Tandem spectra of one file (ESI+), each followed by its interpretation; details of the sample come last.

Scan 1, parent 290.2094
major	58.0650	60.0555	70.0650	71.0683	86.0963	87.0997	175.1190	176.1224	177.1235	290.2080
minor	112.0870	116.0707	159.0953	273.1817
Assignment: C12H26N5O3+; most likely C12H25N5O3 as [M+H]+. No structure assigned. What was isolated is the M+2 isotope of that ion. It comes off at 651 s. Collision energy 50.

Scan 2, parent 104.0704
major	56.0494 [C3H6N+ (CH4O2 lost)]	61.0105
minor	57.0334 [C3H5O+ (CH5NO lost)]	58.0650 [C3H8N+ (CH2O2 lost)]	84.0444	86.0489	87.0440 [C4H7O2+ (NH3 lost)]	104.0707 [precursor]
Assignment: C4H10NO2+; most likely C4H9NO2 as [M+H]+. No structure assigned. It comes off at 654 s. Collision energy 50.
Candidates for C4H9NO2 [M+H]+, with the chance of each: (3-aminooxetan-3-yl)methanol, NC1(CO)COC1 11%; none of these 89%

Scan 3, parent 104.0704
major	56.0494 [C3H6N+ (CH4O2 lost)]	61.0105
minor	57.0332 [C3H5O+ (CH5NO lost)]	58.0650 [C3H8N+ (CH2O2 lost)]	74.0600 [C3H8NO+ (CH2O lost)]	104.0706 [precursor]
Assignment: C4H10NO2+; most likely C4H9NO2 as [M+H]+. No structure assigned. It comes off at 650 s. Collision energy 50.
Candidates for C4H9NO2 [M+H]+, with the chance of each: (3-aminooxetan-3-yl)methanol, NC1(CO)COC1 11%; none of these 89%

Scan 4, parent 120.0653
major	56.0494 [C3H6N+ (CH2O2 + H2O lost)]	74.0599 [C3H8NO+ (CH2O2 lost)]	93.0698	103.0541
minor	57.0334 [C3H5O+ (CH5NO2 lost)]	77.0384	84.0443 [C4H6NO+ (2 H2O lost)]	91.0542	102.0548 [C4H8NO2+ (H2O lost)]
Assignment: Composition C4H10NO3+; not identified further. It comes off at 652 s. Collision energy 50.

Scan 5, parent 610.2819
major	70.0650 [C4H8N+]	127.0867 [C6H11N2O+]	171.0769 [C7H11N2O3+]	189.0872	286.1399
minor	86.0599 [C4H8NO+]	143.0814 [C6H11N2O2+]	155.0809 [C7H11N2O2+]
Assignment: Tentatively NCC(=O)N1CCCC1C(=O)N1CC(O)CC1C(=O)NCC(=O)N1CCCC1C(=O)N1CC(O)CC1C(=O)NCC(=O)O or a related isomer (C26H39N7O10, [M+H]+). It comes off at 654 s. Collision energy 50.
Candidates for C26H39N7O10 [M+H]+, with the chance of each: NCC(=O)N1CCCC1C(=O)N1CC(O)CC1C(=O)NCC(=O)N1CCCC1C(=O)N1CC(O)CC1C(=O)NCC(=O)O 56%; none of these 44%

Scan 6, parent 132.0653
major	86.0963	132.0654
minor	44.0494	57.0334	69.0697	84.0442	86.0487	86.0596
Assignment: Composition C5H10NO3+; not identified further. Some main peaks are unassigned, so the spectrum may be mixed. The spectrum may be mixed. It comes off at 653 s. Collision energy 50.

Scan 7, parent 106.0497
major	60.0443 [C2H6NO+ (CH2O2 lost)]
minor	42.0338 [C2H4N+ (CH2O2 + H2O lost)]	88.0393 [C3H6NO2+ (H2O lost)]	106.0496 [precursor]
Assignment: [M+H]+ of C3H7NO3, probably SERINE, NC(CO)C(=O)O. It comes off at 650 s. Collision energy 50.
Candidates for C3H7NO3 [M+H]+, with the chance of each: SERINE, NC(CO)C(=O)O 72%; none of these 28%

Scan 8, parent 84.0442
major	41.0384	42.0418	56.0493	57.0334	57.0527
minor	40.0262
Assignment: Ion formula probably C4H6NO+. May be an in-source fragment. Some main peaks are unassigned, so the spectrum may be mixed. It comes off at 654 s. Collision energy 50.

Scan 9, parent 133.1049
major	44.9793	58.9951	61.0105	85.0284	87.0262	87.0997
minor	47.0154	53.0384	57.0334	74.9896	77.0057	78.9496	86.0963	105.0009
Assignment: Mass differences fit CH2O2 to 87.0997. The spectrum may be mixed. It comes off at 657 s. Collision energy 50.

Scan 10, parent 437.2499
major	70.0650 [C4H8N+]	72.0806 [C4H10N+]	112.0870 [C5H10N3+]	136.0755 [C8H10NO+]	211.1546 [C10H19N4O+]	274.1873 [C11H24N5O3+]	437.2516 [precursor]
minor	60.0557	71.0491 [C4H7O+]	157.1088 [C6H13N4O+]	169.1335 [C9H17N2O+]	228.1823 [C10H22N5O+]	257.1609 [C11H21N4O3+]	420.2258
Assignment: Tentatively Arg-Val-Tyr, CC(C)C(NC(=O)C(N)CCCN=C(N)N)C(=O)NC(Cc1ccc(O)cc1)C(=O)O or a related isomer (C20H32N6O5, [M+H]+). It comes off at 656 s. Collision energy 50.
Candidates for C20H32N6O5 [M+H]+, with the chance of each: Arg-Val-Tyr, CC(C)C(NC(=O)C(N)CCCN=C(N)N)C(=O)NC(Cc1ccc(O)cc1)C(=O)O 63%; none of these 37%

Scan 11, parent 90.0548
major	44.0494 [C2H6N+ (CH2O2 lost)]
minor	90.0550 [precursor]
Assignment: [M+H]+ of C3H7NO2; best candidate, uncertain: Alanine, CC(N)C(=O)O. It comes off at 655 s. Collision energy 50.
Candidates for C3H7NO2 [M+H]+, with the chance of each: Alanine, CC(N)C(=O)O 51%; Sarcosine, CNCC(=O)O 13%; none of these 36%

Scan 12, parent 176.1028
major	60.0557	70.0650 [C4H8N+]	71.0686	113.0711 [C5H9N2O+ (CH5NO2 lost)]
minor	49.0625	92.0534	95.9186
Assignment: [M+H]+ of C6H13N3O3; best candidate, uncertain: Citrulline, NC(=O)NCCCC(N)C(=O)O. It comes off at 651 s. Collision energy 50.
Candidates for C6H13N3O3 [M+H]+, with the chance of each: Citrulline, NC(=O)NCCCC(N)C(=O)O 65%; N=C(N)NCC(O)CC(O)C=O (in silico) 4%; none of these 31%

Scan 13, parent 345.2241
major	60.0556	70.0650 [C4H8N+]	75.0552 [C2H7N2O+]	86.0963 [C5H12N+]	87.0993	116.0701 [C5H10NO2+]	143.1178 [C7H15N2O+]	144.1212	158.0920 [C6H12N3O2+]	175.1189 [C6H15N4O2+]	176.1225
minor	71.0683	72.0807 [C4H10N+]	112.0872 [C5H10N3+]
Assignment: Tentatively Gly-Ile-Arg, CCC(C)C(NC(=O)CN)C(=O)NC(CCCN=C(N)N)C(=O)O or a related isomer (C14H28N6O4, [M+H]+). It comes off at 655 s. Collision energy 50.
Candidates for C14H28N6O4 [M+H]+, with the chance of each: Gly-Ile-Arg, CCC(C)C(NC(=O)CN)C(=O)NC(CCCN=C(N)N)C(=O)O 19%; glycylleucylarginine, CC(C)CC(NC(=O)CN)C(=O)NC(CCCN=C(N)N)C(=O)O 5%; none of these 76%

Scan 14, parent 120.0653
major	56.0494 [C3H6N+ (CH2O2 + H2O lost)]	74.0599 [C3H8NO+ (CH2O2 lost)]	93.0696	103.0540
minor	42.0337 [C2H4N+ (C2H6O3 lost)]	57.0333 [C3H5O+ (CH5NO2 lost)]	77.0386	91.0540	102.0550 [C4H8NO2+ (H2O lost)]
Assignment: Composition C4H10NO3+; not identified further. It comes off at 656 s. Collision energy 50.

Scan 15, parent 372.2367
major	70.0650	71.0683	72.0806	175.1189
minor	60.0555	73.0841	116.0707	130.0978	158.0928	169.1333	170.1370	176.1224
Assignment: Small ions: 169.1333 C9H17N2O+, 116.0707 C5H10NO2+, 72.0806 C4H10N+, 70.0650 C4H8N+. Ranked ion formulas (unconfirmed): C19H34NO6+ (score 0.08, explains 36%). The spectrum may be mixed. It comes off at 653 s. Collision energy 50.

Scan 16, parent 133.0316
major	44.9793 [CHS+ (C4H8O2 lost)]	58.9949 [C2H3S+ (C3H6O2 lost)]	61.0105 [C2H5S+ (C3H4O2 lost)]	85.0281 [C4H5O2+ (CH4S lost)]	87.0261 [C4H7S+ (CH2O2 lost)]	87.0994	133.0317 [precursor]
minor	44.0495	57.0335 [C3H5O+ (C2H4OS lost)]	74.9903 [C2H3OS+ (C3H6O lost)]	77.0053 [C2H5OS+ (C3H4O lost)]	85.0477	86.0966
Assignment: C5H9O2S+; most likely C5H8O2S as [M+H]+. No structure assigned. The spectrum may be mixed. It comes off at 656 s. Collision energy 50.
Candidates for C5H8O2S [M+H]+, with the chance of each: 3-methylsulfanyloxolan-2-one, CSC1CCOC1=O 19%; none of these 81%

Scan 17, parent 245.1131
major	70.0650 [C4H8N+]	86.0963 [C5H12N+]
Assignment: Tentatively Prolylglutamic acid, O=C(O)CCC(NC(=O)C1CCCN1)C(=O)O or a related isomer (C10H16N2O5, [M+H]+). The spectrum may be mixed. It comes off at 653 s. Collision energy 50.
Candidates for C10H16N2O5 [M+H]+, with the chance of each: Prolylglutamic acid, O=C(O)CCC(NC(=O)C1CCCN1)C(=O)O 51%; none of these 49%

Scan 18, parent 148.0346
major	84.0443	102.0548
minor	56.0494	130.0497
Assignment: Not annotated. The spectrum may be mixed. It comes off at 655 s. Collision energy 50.

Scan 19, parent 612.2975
major	70.0651 [C4H8N+]	86.0601 [C4H8NO+]	143.0810 [C6H11N2O2+]	189.0878	286.1400
minor	72.0806 [C4H10N+]	102.9371	171.0773	195.0245 [C4H7N2O7+]	289.1431 [C17H21O4+]	462.3462
Assignment: Ion formula probably C26H42N7O10+. It comes off at 649 s. Collision energy 50.

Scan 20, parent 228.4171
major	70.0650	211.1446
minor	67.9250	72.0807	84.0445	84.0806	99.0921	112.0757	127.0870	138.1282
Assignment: No annotation. It comes off at 655 s. Collision energy 50.

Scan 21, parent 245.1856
major	70.0650 [C4H8N+]	86.0963 [C5H12N+]
minor	69.0701 [C5H9+]
Assignment: Tentatively H-Leu-Ile-OH, CCC(C)C(NC(=O)C(N)CC(C)C)C(=O)O or a related isomer (C12H24N2O3, [M+H]+). Likely class: Carboxylic acids and derivatives. It comes off at 654 s. Collision energy 50.

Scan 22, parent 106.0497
major	60.0443 [C2H6NO+ (CH2O2 lost)]
minor	42.0338 [C2H4N+ (CH2O2 + H2O lost)]	59.0596	88.0392 [C3H6NO2+ (H2O lost)]	88.0578	106.0500 [precursor]
Assignment: [M+H]+ of C3H7NO3, probably SERINE, NC(CO)C(=O)O. It comes off at 655 s. Collision energy 50.
Candidates for C3H7NO3 [M+H]+, with the chance of each: SERINE, NC(CO)C(=O)O 71%; none of these 29%

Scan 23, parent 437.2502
major	70.0650 [C4H8N+]	72.0806 [C4H10N+]	112.0867 [C5H10N3+]	136.0755 [C8H10NO+]	211.1551 [C10H19N4O+]	437.2503 [precursor]
minor	60.0555	71.0490 [C4H7O+]	169.1332 [C9H17N2O+]	175.1185 [C6H15N4O2+]	235.1442 [C13H19N2O2+]	257.1616	274.1868 [C11H24N5O3+]	420.2242 [C20H30N5O5+ (NH3 lost)]
Assignment: Tentatively Tyr-Val-Arg, CC(C)C(NC(=O)C(N)Cc1ccc(O)cc1)C(=O)NC(CCCN=C(N)N)C(=O)O or a related isomer (C20H32N6O5, [M+H]+). It comes off at 652 s. Collision energy 50.
Candidates for C20H32N6O5 [M+H]+, with the chance of each: Tyr-Val-Arg, CC(C)C(NC(=O)C(N)Cc1ccc(O)cc1)C(=O)NC(CCCN=C(N)N)C(=O)O 24%; none of these 76%

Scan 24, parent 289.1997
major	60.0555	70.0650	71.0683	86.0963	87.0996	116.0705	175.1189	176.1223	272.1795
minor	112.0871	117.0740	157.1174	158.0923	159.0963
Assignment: Small ions: 158.0923 C6H12N3O2+, 112.0871 C5H10N3+, 86.0963 C5H12N+, 70.0650 C4H8N+. The spectrum may be mixed. It comes off at 654 s. Collision energy 50.

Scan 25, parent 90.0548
major	44.0494 [C2H6N+ (CH2O2 lost)]
minor	90.0550 [precursor]
Assignment: [M+H]+ of C3H7NO2; best candidate, uncertain: Alanine, CC(N)C(=O)O. It comes off at 651 s. Collision energy 50.
Candidates for C3H7NO2 [M+H]+, with the chance of each: Alanine, CC(N)C(=O)O 51%; Sarcosine, CNCC(=O)O 13%; none of these 36%

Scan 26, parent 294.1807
major	84.0806 [C5H10N+]	120.0806 [C8H10N+]
minor	129.1021 [C6H13N2O+]	130.0861 [C6H12NO2+]	147.1126 [C6H15N2O2+]
Assignment: [M+H]+ of C15H23N3O3; probably phenylalanyllysine, NCCCCC(NC(=O)C(N)Cc1ccccc1)C(=O)O or a near isomer. Likely class: Carboxylic acids and derivatives. It comes off at 650 s. Collision energy 50.
Candidates for C15H23N3O3 [M+H]+, with the chance of each: phenylalanyllysine, NCCCCC(NC(=O)C(N)Cc1ccccc1)C(=O)O 75%; Lysylphenylalanine, NCCCCC(N)C(=O)NC(Cc1ccccc1)C(=O)O 3%; none of these 22%

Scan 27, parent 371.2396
major	70.0650 [C4H8N+]	169.1334 [C9H17N2O+]	175.1190 [C6H15N4O2+]	371.2400 [precursor]
minor	60.0555	72.0807 [C4H10N+]	116.0706 [C5H10NO2+]	158.0922 [C6H12N3O2+]	257.1609 [C11H21N4O3+]
Assignment: Tentatively prolylvalylarginine, CC(C)C(NC(=O)C1CCCN1)C(=O)NC(CCCN=C(N)N)C(=O)O or a related isomer (C16H30N6O4, [M+H]+). It comes off at 654 s. Collision energy 50.
Candidates for C16H30N6O4 [M+H]+, with the chance of each: prolylvalylarginine, CC(C)C(NC(=O)C1CCCN1)C(=O)NC(CCCN=C(N)N)C(=O)O 66%; none of these 34%

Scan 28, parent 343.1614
major	70.0649 [C4H8N+]	84.0806 [C5H10N+]	125.0708 [C6H9N2O+]	127.0866 [C6H11N2O+]	129.1019 [C6H13N2O+]	153.0656 [C7H9N2O2+]	195.0755 [C9H11N2O3+]	284.1232 [C12H18N3O5+ (C2H5NO lost)]
minor	84.0445 [C4H6NO+]	98.0603 [C5H8NO+]	155.0814 [C7H11N2O2+]	237.0987 [C10H13N4O3+]	272.1355 [C12H20N2O5+•]	326.1462
Assignment: C14H23N4O6+; most likely C14H22N4O6 as [M+H]+. No structure assigned. This scan alone may not settle the call. The spectrum may be mixed. It comes off at 656 s. Collision energy 50.
Candidates for C14H22N4O6 [M+H]+, with the chance of each: NCC(=O)N1CCCC1C(=O)NCC(=O)N1CC(O)CC1C(=O)O 8%; NCC(=O)N1CCCC1C(=O)N1CC(O)CC1C(=O)NCC(=O)O (in silico) 6%; none of these 86%

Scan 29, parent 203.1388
major	46.0651 [C2H8N+]	70.0650 [C4H8N+]	71.0603 [C3H7N2+]	86.0961 [C5H12N+]	88.0870	116.0708 [C5H10NO2+ (C4H9NO lost)]	158.1292
minor	56.0496 [C3H6N+]	74.0600 [C3H8NO+]	81.0511	104.9217	119.1017	126.0111	132.1015 [C6H14NO2+ (C3H5NO lost)]
Assignment: C9H19N2O3+; most likely C9H18N2O3 as [M+H]+. No structure assigned. The spectrum may be mixed. It comes off at 650 s. Collision energy 50.

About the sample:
Mass spectrometer: Thermo Orbitrap Exploris 240
Sample: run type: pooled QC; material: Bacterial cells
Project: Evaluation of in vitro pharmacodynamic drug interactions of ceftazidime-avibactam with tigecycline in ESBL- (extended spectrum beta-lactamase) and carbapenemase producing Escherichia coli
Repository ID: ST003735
